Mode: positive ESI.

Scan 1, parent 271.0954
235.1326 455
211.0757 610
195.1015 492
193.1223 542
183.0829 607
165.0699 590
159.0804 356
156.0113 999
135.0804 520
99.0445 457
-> Mass differences fit C2H4O2 to 211.0757. Small ions: 99.0445 C5H7O2+. RT = 2.3 min

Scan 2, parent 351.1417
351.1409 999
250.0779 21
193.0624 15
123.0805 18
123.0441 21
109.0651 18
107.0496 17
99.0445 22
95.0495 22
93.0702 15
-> Small ions: 123.0441 C7H7O2+, 109.0651 C7H9O+, 107.0496 C7H7O+, 99.0445 C5H7O2+, 95.0495 C6H7O+, 93.0702 C7H9+. RT = 2.2 min

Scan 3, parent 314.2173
298.1943 87
297.1904 468 C13H29O7+
177.1119 120
151.0388 48
149.0596 223 C9H9O2+
147.1015 313 C7H15O3+ (*CCOCCOCCOC)
133.0860 442 C6H13O3+
104.0790 62
103.0757 999 C5H11O2+ (*CCOCCOC)
89.0602 670 C4H9O2+
-> [M+NH4]+ of C13H28O7, probably hexaethylene glycol monomethyl ether, COCCOCCOCCOCCOCCOCCO. Class: Organooxygen compounds. RT = 2.0 min.
Possible structures for C13H28O7 [M+NH4]+ (probability): hexaethylene glycol monomethyl ether, COCCOCCOCCOCCOCCOCCO (0.78); other (0.22)

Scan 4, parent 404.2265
225.1483 139 C13H21O3+
208.1411 116
207.1378 650 C13H19O2+
189.1273 217 C13H17O+
147.1167 136 C11H15+
124.1203 117
123.1170 999 C9H15+
109.1015 96 C8H13+
87.0445 100 C4H7O2+
85.0289 539 C4H5O2+
-> Tentatively CC(=O)C=C(O)C1=C(C)CC(OC2OC(CO)C(O)C(O)C2O)CC1(C)C or a related isomer (C19H30O8, [M+NH4]+). Class: Prenol lipids. RT = 1.9 min.
Possible structures for C19H30O8 [M+NH4]+ (probability): CC(=O)C=C(O)C1=C(C)CC(OC2OC(CO)C(O)C(O)C2O)CC1(C)C (0.30); CC(=O)C=CC12OC1(C)CC(OC1OC(CO)C(O)C(O)C1O)CC2(C)C (0.05); Citroside A, CC(=O)C=C=C1C(C)(C)CC(O)CC1(C)OC1OC(CO)C(O)C(O)C1O (0.04); other (0.61)

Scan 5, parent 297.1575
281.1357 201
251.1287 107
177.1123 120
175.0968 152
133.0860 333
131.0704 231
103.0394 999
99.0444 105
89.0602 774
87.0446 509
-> Reads as magnesium adduct ion (MgC17H23NO2+). RT = 1.6 min

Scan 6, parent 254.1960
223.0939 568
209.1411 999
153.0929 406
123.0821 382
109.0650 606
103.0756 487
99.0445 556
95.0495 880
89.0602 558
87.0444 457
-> No annotation. RT = 1.4 min

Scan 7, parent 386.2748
341.2166 638 C15H33O8+
283.1751 356 C12H27O7+
254.1495 851
207.1378 183 C13H19O2+
177.1119 280 C8H17O4+
147.1016 438 C7H15O3+
133.0860 775 C6H13O3+
103.0757 662 C5H11O2+
89.0602 999 C4H9O2+
87.0448 174 C4H7O2+
-> Ion formula probably C17H40NO8+. RT = 2.2 min

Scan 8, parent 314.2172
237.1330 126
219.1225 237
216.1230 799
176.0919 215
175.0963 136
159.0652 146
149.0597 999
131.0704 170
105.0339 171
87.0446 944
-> Small ions: 87.0446 C4H7O2+. RT = 1.4 min

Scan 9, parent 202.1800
202.1800 999 C11H24NO2+ (precursor)
173.0598 21
147.0804 13
145.1008 15
145.0647 62
143.1624 46
142.1590 401 C9H20N+
117.0700 32
90.0555 254 C3H8NO2+
86.0605 35 C4H8NO+
-> C11H24NO2+; most likely C11H23NO2 as [M+H]+. No structure assigned. A better scan would help confirm this. RT = 2.7 min

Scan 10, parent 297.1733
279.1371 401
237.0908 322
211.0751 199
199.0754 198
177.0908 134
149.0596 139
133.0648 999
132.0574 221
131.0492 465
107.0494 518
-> Small ions: 107.0494 C7H7O+. RT = 2.2 min

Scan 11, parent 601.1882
601.1891 999 C28H34NaO13+ (precursor)
365.1205 144 C16H22NaO8+
347.1096 33 C16H20NaO7+
277.0679 28 C12H14NaO6+
129.0523 37 C4H10NaO3+
125.0962 36
123.0808 33
109.0653 37 C7H9O+
107.0859 28 C8H11+
99.0444 34 C5H7O2+
-> [M+Na]+ of C28H34O13; best candidate, uncertain: O=C(OCCOCCO)c1ccccc1C(=O)OCCOCCOC(=O)c1ccccc1C(=O)OCCOCCO. RT = 3.7 min.
Possible structures for C28H34O13 [M+Na]+ (probability): O=C(OCCOCCO)c1ccccc1C(=O)OCCOCCOC(=O)c1ccccc1C(=O)OCCOCCO (0.55); other (0.45)

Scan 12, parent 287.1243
225.1482 207
207.1379 176 C13H19O2+
187.0365 454 C9H8NaO3+
181.0495 140 C9H9O4+
143.0104 572 C7H4NaO2+
141.0910 295 C8H13O2+
123.0806 145
101.0965 134 C6H13O+
99.0445 124 C5H7O2+
98.9846 999
-> Ion formula probably C15H20NaO4+. The call may need more than this one scan. RT = 2.5 min

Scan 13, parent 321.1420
321.1425 999 C12H27NaO6P+ (precursor)
299.0550 47
281.0454 52
221.0548 248 C6H15NaO5P+
203.0443 171 C6H13NaO4P+
198.9678 75
146.9817 796 C2H5NaO4P+
141.0889 55 C6H14NaO2+
109.0651 46 C7H9O+
99.0445 58 C5H7O2+
-> [M+Na]+ of C12H27O6P, probably Bis(2-butoxyethyl) hydrogen phosphate, CCCCOCCOP(=O)(O)OCCOCCCC. RT = 3.3 min.
Possible structures for C12H27O6P [M+Na]+ (probability): Bis(2-butoxyethyl) hydrogen phosphate, CCCCOCCOP(=O)(O)OCCOCCCC (0.70); other (0.30)

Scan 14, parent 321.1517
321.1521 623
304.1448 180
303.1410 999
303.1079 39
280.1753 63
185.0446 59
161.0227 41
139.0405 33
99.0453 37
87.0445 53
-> Mass differences fit H2O to 303.1410. Small ions: 87.0445 C4H7O2+. RT = 1.5 min

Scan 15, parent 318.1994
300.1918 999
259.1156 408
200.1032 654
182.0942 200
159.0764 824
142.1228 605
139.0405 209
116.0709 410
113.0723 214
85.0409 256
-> Small ions: 116.0709 C5H10NO2+. RT = 1.4 min

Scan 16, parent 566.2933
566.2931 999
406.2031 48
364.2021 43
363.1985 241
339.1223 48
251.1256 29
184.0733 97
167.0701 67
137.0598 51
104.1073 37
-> Small ions: 104.1073 C5H14NO+. RT = 3.7 min

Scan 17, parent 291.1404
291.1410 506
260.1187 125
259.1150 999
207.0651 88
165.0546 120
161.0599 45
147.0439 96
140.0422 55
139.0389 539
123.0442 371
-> Mass differences fit CH4O to 259.1150. Small ions: 123.0442 C7H7O2+. RT = 1.4 min

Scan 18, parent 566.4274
566.4272 999 C30H56N5O5+ (precursor)
549.4200 150
548.4169 406 C30H54N5O4+
435.3328 181 C24H43N4O3+
322.2484 256 C18H32N3O2+
228.1592 135 C12H22NO3+
226.1913 110 C12H24N3O+
209.1648 330 C12H21N2O+
114.0916 417 C6H12NO+
96.0812 99 C6H10N+
-> [M+H]+ of C30H55N5O5; best candidate, uncertain: O=C1CCCCCNC(=O)CCCCCNC(=O)CCCCCNC(=O)CCCCCNC(=O)CCCCCN1. RT = 2.6 min.
Possible structures for C30H55N5O5 [M+H]+ (probability): O=C1CCCCCNC(=O)CCCCCNC(=O)CCCCCNC(=O)CCCCCNC(=O)CCCCCN1 (0.56); other (0.44)

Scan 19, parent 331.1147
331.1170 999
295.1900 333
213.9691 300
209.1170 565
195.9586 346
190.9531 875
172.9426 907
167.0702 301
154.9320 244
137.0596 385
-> Unknown. RT = 3.4 min

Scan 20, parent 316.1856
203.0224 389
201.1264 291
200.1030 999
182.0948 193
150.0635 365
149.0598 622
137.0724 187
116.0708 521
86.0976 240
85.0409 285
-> Candidate ion formulas, none certain: C14H26N3O5+ 0.14. Small ions: 116.0708 C5H10NO2+. RT = 0.9 min

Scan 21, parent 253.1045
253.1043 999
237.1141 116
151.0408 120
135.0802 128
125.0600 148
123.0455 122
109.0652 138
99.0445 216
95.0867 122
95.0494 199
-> Ion formula probably C11H18NaO5+. RT = 1.5 min

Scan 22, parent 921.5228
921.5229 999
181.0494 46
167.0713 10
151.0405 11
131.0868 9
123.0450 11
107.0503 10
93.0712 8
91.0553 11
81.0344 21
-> Ion formula probably C40H82NaO21+. Another ion of the same compound would help confirm this. RT = 2.9 min

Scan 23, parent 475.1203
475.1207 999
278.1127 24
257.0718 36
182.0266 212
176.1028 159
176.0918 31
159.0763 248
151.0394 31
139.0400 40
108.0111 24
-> Composition C21H24NaO11+; not identified further. Another ion of the same compound would help confirm this. RT = 1.5 min

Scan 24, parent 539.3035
539.3038 999 C23H48NaO12+ (precursor)
325.0912 24
219.1014 142 C13H15O3+
199.0599 23 C9H11O5+
197.0806 46 C10H13O4+
182.0528 48
181.0494 424 C9H9O4+
155.0702 17 C8H11O3+
151.0390 23 C8H7O3+
125.0598 17
-> [M+Na]+ of C23H48O12; best candidate, uncertain: COCCOCCOCCOCCOCCOCCOCCOCCOCCOCCOCCO. Class: Organooxygen compounds. Another ion of the same compound would help confirm this. RT = 2.6 min

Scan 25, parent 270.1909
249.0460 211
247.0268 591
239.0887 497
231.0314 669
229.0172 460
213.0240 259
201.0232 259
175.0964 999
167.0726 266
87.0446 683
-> Not annotated. RT = 0.8 min

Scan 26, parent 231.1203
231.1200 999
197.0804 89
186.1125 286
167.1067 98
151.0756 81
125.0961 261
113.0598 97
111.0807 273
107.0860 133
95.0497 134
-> Ion formula probably C9H20NaO5+. Another ion of the same compound would help confirm this. RT = 1.3 min

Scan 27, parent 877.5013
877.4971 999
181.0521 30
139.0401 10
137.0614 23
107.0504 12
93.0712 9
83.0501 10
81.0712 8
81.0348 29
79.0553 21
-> Ion formula probably C38H78NaO20+. Another ion of the same compound would help confirm this. RT = 2.9 min

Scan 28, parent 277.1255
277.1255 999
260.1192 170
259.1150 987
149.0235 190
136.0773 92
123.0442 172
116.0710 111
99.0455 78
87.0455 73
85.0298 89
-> Mass differences fit H2O to 259.1150. Small ions: 123.0442 C7H7O2+. RT = 0.7 min

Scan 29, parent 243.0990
243.0991 598 C8H20O6P+ (precursor)
199.0736 129 C6H16O5P+
187.0364 75 C4H12O6P+
143.0104 711 C2H8O5P+
124.9999 262 C2H6O4P+
102.0998 46
102.0916 95
101.0965 606 C6H13O+
98.9846 999 H4O4P+
83.0861 399 C6H11+
-> [M+H]+ of C8H19O6P; best candidate, uncertain: 2-butoxyethyl 2-hydroxyethyl hydrogen phosphate, CCCCOCCOP(=O)(O)OCCO. Class: Organic phosphoric acids and derivatives. RT = 1.6 min.
Possible structures for C8H19O6P [M+H]+ (probability): 2-butoxyethyl 2-hydroxyethyl hydrogen phosphate, CCCCOCCOP(=O)(O)OCCO (0.63); other (0.37)

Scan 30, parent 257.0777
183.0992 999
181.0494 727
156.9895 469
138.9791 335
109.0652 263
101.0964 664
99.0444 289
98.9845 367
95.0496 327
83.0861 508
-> Small ions: 109.0652 C7H9O+, 101.0964 C6H13O+, 99.0444 C5H7O2+, 95.0496 C6H7O+, 83.0861 C6H11+. RT = 1.6 min

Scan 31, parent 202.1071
185.0810 313 C9H13O4+
184.1331 623
171.0853 999
167.0702 257 C9H11O3+
141.0910 238 C8H13O2+
125.0598 450 C7H9O2+
109.0651 264 C7H9O+
99.0443 347 C5H7O2+
87.0446 245 C4H7O2+
86.0605 471
-> Composition C9H16NO4+; not identified further. RT = 1.0 min

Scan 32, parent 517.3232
501.0993 163
267.1572 111
181.0496 260 C9H9O4+
177.1121 109 C8H17O4+
147.1015 262 C7H15O3+
133.1010 106 C10H13+
133.0860 618 C6H13O3+
103.0757 999 C5H11O2+
89.0602 968 C4H9O2+
87.0446 190 C4H7O2+
-> [M+H]+ of C23H48O12; best candidate, uncertain: COCCOCCOCCOCCOCCOCCOCCOCCOCCOCCOCCO. Class: Organooxygen compounds. RT = 2.6 min.
Possible structures for C23H48O12 [M+H]+ (probability): COCCOCCOCCOCCOCCOCCOCCOCCOCCOCCOCCO (0.66); other (0.34)

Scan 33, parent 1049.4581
345.1695 62 C20H25O5+
328.1622 93
327.1588 418 C20H23O4+
295.1326 223 C19H19O3+
203.1065 68 C13H15O2+
163.0752 520 C10H11O2+
151.0753 90 C9H11O2+
138.0630 78
137.0597 999 C8H9O2+
133.0648 249 C9H9O+
-> Ion formula probably C52H73O22+. RT = 2.6 min.
Possible structures for C26H36O11 [2M+H]+ (probability): Secoisolariciresinol monoglucoside, COc1cc(CC(CO)C(COC2OC(CO)C(O)C(O)C2O)Cc2ccc(O)c(OC)c2)ccc1O (0.30); COc1cc(CC(CO)C(CO)Cc2ccc(OC3OC(CO)C(O)C(O)C3O)c(OC)c2)ccc1O (0.03); other (0.67)

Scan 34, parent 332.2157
282.1807 81 C14H24N3O3+
201.1066 117
200.1028 999 C8H14N3O3+
182.0924 210 C8H12N3O2+
167.0701 151 C9H11O3+
137.0724 186
137.0611 147
116.0708 309 C5H10NO2+
99.0444 68 C5H7O2+
85.0402 241 C3H5N2O+
-> Ion formula probably C15H30N3O5+. A better scan would help confirm this. RT = 2.2 min

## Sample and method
Organism or sample type: Homo sapiens
Instrument: Q Exactive
Preparation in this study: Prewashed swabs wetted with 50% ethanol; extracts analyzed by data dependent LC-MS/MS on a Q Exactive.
Material: skin and surface swab
Extract: 50% ethanol swab
Project: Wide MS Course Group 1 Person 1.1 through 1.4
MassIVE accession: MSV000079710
